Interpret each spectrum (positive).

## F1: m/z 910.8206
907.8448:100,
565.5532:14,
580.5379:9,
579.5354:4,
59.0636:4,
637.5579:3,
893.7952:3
Tentative composition C59H108NO5+. It comes off at 651 s.

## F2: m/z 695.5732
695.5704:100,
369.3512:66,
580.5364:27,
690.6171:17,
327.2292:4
Likely the lipid CE 20:4 (C47H76O2, [M+Na]+). It comes off at 635 s.
Fragment ions: 327.2292 = C20H32NaO2+; 695.5704 = precursor

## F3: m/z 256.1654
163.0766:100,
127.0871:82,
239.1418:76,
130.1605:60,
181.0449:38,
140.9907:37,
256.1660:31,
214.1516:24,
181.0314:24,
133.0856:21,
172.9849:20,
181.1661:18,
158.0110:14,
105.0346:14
Tentative composition C12H22N3O3+. It comes off at 672 s.

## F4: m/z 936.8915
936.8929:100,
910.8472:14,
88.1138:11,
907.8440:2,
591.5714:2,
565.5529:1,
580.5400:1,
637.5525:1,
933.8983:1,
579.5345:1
Tentative composition C59H118NO6+. It comes off at 652 s.

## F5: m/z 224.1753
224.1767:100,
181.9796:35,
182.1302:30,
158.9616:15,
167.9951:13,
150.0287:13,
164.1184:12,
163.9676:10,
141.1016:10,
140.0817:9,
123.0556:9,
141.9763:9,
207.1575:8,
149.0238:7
Neutral losses: C3H6 to 182.1302. It comes off at 700 s.

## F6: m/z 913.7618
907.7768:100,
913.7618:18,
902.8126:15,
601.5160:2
Tentative composition C61H101O5+. Much of the strong signal is not assigned to this ion. It comes off at 639 s.

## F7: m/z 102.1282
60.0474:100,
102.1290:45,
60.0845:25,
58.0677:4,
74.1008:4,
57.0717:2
Tentative composition C6H16N+. Much of the strong signal is not assigned to this ion. It comes off at 838 s.

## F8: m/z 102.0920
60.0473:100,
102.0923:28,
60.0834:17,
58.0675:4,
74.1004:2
Tentative composition C5H12NO+. Much of the strong signal is not assigned to this ion. It comes off at 905 s.

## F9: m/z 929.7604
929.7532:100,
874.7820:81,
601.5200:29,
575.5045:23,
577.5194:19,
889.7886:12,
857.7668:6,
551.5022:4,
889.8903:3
Tentative composition C61H101O6+. It comes off at 623 s.

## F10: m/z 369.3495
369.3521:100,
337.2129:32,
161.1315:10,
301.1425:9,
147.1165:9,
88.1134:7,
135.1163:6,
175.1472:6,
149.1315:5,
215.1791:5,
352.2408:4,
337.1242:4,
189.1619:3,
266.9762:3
Tentative composition C27H45+. It comes off at 677 s.

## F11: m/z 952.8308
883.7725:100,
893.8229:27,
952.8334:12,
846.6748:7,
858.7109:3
Tentative composition C61H110NO6+. Likely class: Glycerolipids. It comes off at 646 s.
Fragment ions: 883.7725 = C57H103O6+ (C4H7N lost); 952.8334 = precursor

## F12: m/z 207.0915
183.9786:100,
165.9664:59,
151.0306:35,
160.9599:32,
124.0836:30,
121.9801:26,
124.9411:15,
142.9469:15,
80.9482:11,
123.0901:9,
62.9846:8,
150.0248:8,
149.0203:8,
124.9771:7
Neutral losses: C4H8 to 151.0306. It comes off at 663 s.

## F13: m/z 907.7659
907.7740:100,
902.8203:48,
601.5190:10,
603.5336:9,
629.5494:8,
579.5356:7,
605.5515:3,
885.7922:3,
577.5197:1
Tentative composition C57H104NaO6+. It comes off at 638 s.

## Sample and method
Sample origin: Mus musculus
This injection: sex: male; method: QTOF positive mode; material: retinal tissue; time: 1 year old
Dataset: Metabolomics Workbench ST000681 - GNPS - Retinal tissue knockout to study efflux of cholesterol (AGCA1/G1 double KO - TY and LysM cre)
Keywords: Metabolomics Workbench, ST000681, MS analysis
